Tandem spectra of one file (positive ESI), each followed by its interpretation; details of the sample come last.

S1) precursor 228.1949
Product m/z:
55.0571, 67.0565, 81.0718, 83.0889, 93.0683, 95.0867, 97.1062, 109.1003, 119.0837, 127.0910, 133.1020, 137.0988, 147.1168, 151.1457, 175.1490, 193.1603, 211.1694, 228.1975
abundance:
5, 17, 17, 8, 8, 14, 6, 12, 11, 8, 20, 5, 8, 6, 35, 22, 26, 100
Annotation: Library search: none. No confident formula. Losses from the precursor: NH3 to 211.1694. Observed at 178 s.

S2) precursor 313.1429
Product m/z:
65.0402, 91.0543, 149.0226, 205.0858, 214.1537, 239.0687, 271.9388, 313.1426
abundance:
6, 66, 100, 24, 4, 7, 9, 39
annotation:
-, C7H7+, C8H5O3+ loss of C11H16O, C12H13O3+ loss of C7H8O, -, C15H11O3+ loss of C4H10O, -, C19H21O4+ (precursor)
Annotation: Likely Benzyl butyl phthalate, CCCCOC(=O)c1ccccc1C(=O)OCc1ccccc1 or a close isomer (C19H20O4, [M+H]+). Class: Benzene and substituted derivatives. Confidence 0.81. Observed at 179 s.
Possible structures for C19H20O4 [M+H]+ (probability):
Benzyl butyl phthalate, CCCCOC(=O)c1ccccc1C(=O)OCc1ccccc1 0.45
none of these 0.55

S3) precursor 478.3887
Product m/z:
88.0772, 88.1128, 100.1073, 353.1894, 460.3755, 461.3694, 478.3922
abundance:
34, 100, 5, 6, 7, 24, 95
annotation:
-, C5H14N+, -, -, C29H50NO3+ loss of H2O, -, C29H52NO4+ (precursor)
Annotation: Best ion formula, uncertain: C29H52NO4+. A better scan would help confirm this. Confidence 0.86. Observed at 179 s.

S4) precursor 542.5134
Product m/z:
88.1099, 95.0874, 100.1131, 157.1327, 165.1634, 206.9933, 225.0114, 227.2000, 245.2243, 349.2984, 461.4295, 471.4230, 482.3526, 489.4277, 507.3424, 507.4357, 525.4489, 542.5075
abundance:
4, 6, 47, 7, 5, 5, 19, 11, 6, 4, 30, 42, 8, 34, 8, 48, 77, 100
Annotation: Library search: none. No confident formula. Fragments with one fitting formula: 165.1634 C12H21+, 100.1131 C6H14N+. Observed at 180 s.

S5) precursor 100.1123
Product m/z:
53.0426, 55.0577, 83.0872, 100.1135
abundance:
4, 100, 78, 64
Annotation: Composition C6H14N+; not identified further. Observed at 183 s.

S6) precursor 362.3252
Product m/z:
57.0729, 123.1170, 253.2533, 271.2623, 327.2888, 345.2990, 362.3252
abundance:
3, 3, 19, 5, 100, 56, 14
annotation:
-, -, C17H33O+ loss of C3H11NO3, C17H35O2+ loss of C3H9NO2, C20H39O3+ loss of H2O + NH3, C20H41O4+ loss of NH3, C20H44NO4+ (precursor)
Annotation: Likely the lipid MG 17:0 (C20H40O4, [M+NH4]+). Confidence 0.83. Observed at 184 s.

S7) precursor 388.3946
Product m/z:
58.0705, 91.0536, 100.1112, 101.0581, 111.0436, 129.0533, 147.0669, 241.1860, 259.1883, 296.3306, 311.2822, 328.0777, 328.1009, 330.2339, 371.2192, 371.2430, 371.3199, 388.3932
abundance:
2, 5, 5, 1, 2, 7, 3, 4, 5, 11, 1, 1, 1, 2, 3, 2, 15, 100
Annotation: Composition C27H50N+; not identified further. Observed at 186 s.

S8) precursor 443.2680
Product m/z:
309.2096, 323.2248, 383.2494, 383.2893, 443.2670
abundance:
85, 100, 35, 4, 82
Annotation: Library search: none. Ranked ion formulas (unconfirmed): C21H39N4O4S+ 0.09. Losses from the precursor: C2H4O2 to 383.2494. Observed at 187 s.

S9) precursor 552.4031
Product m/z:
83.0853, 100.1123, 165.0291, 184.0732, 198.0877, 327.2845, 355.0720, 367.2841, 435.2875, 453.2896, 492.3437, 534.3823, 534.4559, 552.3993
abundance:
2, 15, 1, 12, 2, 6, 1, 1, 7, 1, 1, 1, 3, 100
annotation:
C6H11+, C6H14N+, -, C5H15NO4P+, C6H17NO4P+, -, -, -, C22H44O6P+ loss of C6H15NO, -, C25H51NO6P+ loss of C3H8O, -, -, C28H59NO7P+ (precursor)
Annotation: Best ion formula, uncertain: C28H59NO7P+. Confidence 0.53. Observed at 187 s.

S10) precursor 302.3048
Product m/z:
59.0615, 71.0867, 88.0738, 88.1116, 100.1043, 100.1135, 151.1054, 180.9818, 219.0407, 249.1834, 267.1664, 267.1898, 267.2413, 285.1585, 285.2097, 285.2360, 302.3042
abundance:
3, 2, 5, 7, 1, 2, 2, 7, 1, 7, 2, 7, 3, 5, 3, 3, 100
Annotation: Composition C18H40NO2+; not identified further. Observed at 189 s.

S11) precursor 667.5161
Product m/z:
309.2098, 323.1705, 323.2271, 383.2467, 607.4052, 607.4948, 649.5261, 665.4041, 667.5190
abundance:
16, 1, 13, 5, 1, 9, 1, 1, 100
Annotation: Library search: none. Ranked ion formulas (unconfirmed): C36H77O6P2+ 0.20. Losses from the precursor: C2H4O2 to 607.4948. Observed at 190 s.

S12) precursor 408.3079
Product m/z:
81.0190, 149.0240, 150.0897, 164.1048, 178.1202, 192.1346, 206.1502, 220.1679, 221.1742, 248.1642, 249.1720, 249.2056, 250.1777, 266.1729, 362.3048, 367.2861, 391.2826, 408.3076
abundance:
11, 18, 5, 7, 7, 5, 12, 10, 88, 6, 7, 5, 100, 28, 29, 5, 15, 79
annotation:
CH5O4+, C8H5O3+, -, -, -, -, -, -, C11H25O4+ loss of C13H17N, C15H22NO2+ loss of C9H20O2, -, C13H29O4+ loss of C11H13N, -, -, C23H40NO2+ loss of CH2O2, C22H39O4+ loss of C2H3N, C24H39O4+ loss of NH3, C24H42NO4+ (precursor)
Annotation: Best ion formula, uncertain: C24H42NO4+. A better scan would help confirm this. Confidence 0.81. Observed at 192 s.

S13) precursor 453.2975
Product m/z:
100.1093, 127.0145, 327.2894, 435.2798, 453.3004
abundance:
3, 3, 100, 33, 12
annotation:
-, -, C20H39O3+ loss of C2H7O4P, -, C22H46O7P+ (precursor)
Annotation: C22H46O7P+; most likely C22H45O7P as [M+H]+. No structure assigned. Confidence 0.83. Observed at 192 s.
Possible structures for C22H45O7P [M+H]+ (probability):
CCCCCCCCCCCCCCCCC(=O)OCC(O)COP(=O)(OC)OC (in silico) 0.15
none of these 0.85

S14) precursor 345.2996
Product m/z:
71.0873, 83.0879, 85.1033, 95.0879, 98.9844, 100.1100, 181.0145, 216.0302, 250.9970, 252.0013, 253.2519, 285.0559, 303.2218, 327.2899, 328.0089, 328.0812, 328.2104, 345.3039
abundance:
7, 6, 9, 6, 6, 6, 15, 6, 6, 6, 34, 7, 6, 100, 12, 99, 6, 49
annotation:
-, -, -, -, -, -, -, -, -, -, C17H33O+ loss of C3H8O3, -, -, C20H39O3+ loss of H2O, -, -, -, C20H41O4+ (precursor)
Annotation: Tentatively the lipid MG 17:0 (C20H40O4, [M+H]+). A better scan would help confirm this. Confidence 0.50. Observed at 194 s.

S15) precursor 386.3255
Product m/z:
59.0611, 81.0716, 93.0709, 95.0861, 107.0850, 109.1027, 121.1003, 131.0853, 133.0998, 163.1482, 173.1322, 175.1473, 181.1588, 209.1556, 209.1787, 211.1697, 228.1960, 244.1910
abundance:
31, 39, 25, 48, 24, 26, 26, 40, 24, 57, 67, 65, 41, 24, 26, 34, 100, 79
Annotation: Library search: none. Ranked ion formulas (unconfirmed): C22H44NO4+ 0.76. If C22H44NO4+: peaks explained: 244.1910 C13H26NO3+, 228.1960 C13H26NO2+, 211.1697 C13H23O2+, 181.1588 C12H21O+, 175.1473 C13H19+, 173.1322 C13H17+, 163.1482 C12H19+, 131.0853 C10H11+, 121.1003 C9H13+, 107.0850 C8H11+, 95.0861 C7H11+, 93.0709 C7H9+. Observed at 194 s.

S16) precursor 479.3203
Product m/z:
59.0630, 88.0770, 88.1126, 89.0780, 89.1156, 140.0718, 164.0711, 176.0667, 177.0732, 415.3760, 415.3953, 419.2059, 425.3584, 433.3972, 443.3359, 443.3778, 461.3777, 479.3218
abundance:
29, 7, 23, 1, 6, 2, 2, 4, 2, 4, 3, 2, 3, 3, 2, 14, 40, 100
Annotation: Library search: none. No confident formula. Fragments with one fitting formula: 140.0718 C7H10NO2+, 88.1126 C5H14N+. Observed at 195 s.

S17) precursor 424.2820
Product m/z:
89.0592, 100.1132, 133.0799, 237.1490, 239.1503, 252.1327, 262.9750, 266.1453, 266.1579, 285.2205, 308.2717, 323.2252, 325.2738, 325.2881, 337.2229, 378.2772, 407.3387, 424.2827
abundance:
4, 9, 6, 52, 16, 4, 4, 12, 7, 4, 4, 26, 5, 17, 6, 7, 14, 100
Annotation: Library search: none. No confident formula. Losses from the precursor: CH2O2 to 378.2772. Fragments with one fitting formula: 100.1132 C6H14N+, 89.0592 C4H9O2+. Observed at 196 s.

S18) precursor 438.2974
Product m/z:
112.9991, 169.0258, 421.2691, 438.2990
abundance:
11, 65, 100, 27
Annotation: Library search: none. Ranked ion formulas (unconfirmed): C21H45NO6P+ 0.80. If C21H45NO6P+: fragments: 421.2691 C21H42O6P+, 169.0258 C4H10O5P+, 112.9991 CH6O4P+. Observed at 197 s.

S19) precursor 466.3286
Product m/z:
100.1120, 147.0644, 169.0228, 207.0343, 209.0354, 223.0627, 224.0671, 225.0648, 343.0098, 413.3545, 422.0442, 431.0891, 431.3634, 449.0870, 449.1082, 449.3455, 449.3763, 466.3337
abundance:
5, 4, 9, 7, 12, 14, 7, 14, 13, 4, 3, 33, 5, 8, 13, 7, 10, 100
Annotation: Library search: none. No confident formula. Fragments with one fitting formula: 100.1120 C6H14N+. Observed at 197 s.

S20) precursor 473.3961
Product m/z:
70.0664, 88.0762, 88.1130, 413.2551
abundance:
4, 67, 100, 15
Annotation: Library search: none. No confident formula. Fragments with one fitting formula: 88.1130 C5H14N+, 88.0762 C4H10NO+. Observed at 198 s.

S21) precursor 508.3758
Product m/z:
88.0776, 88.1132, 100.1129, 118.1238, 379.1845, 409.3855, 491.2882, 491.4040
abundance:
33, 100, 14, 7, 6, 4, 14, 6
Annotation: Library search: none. No confident formula. Fragments with one fitting formula: 118.1238 C6H16NO+, 100.1129 C6H14N+, 88.1132 C5H14N+. Observed at 198 s.

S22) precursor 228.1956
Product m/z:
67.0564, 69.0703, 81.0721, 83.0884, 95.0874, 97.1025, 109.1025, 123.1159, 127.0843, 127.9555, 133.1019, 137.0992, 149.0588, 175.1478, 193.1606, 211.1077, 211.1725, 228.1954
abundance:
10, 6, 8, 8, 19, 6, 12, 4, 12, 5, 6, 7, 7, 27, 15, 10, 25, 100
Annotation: Composition C13H26NO2+; not identified further. A better scan would help confirm this. Observed at 199 s.

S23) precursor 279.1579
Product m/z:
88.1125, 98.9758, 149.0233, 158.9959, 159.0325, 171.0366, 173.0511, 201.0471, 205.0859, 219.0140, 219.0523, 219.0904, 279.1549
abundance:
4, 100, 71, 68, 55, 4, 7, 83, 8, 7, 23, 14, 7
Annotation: Best ion formula, uncertain: C16H23O4+. Possibly formed in the source. Much of the strong signal is not assigned to this ion. Observed at 199 s.

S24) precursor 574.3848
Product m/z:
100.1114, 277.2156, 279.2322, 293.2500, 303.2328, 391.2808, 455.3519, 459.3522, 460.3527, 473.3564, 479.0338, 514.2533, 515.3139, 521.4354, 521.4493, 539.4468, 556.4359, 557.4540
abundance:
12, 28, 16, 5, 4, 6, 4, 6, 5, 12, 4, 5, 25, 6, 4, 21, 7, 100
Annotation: Best ion formula, uncertain: C28H58NNaO7P+. A better scan would help confirm this. Observed at 201 s.

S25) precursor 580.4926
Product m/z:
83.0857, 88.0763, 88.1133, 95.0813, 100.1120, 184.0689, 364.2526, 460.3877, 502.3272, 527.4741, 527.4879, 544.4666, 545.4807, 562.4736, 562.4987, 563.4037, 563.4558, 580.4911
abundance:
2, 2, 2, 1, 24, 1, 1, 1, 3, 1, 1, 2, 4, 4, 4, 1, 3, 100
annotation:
C6H11+, C4H10NO+, -, -, C6H14N+, -, -, -, -, -, -, -, C35H63NO3+•, -, -, -, -, C35H66NO5+ (precursor)
Annotation: Tentatively the lipid Cer 35:3;O4 (C35H65NO5, [M+H]+). A better scan would help confirm this. Confidence 0.52. Observed at 203 s.

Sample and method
Run type: pooled QC
Method: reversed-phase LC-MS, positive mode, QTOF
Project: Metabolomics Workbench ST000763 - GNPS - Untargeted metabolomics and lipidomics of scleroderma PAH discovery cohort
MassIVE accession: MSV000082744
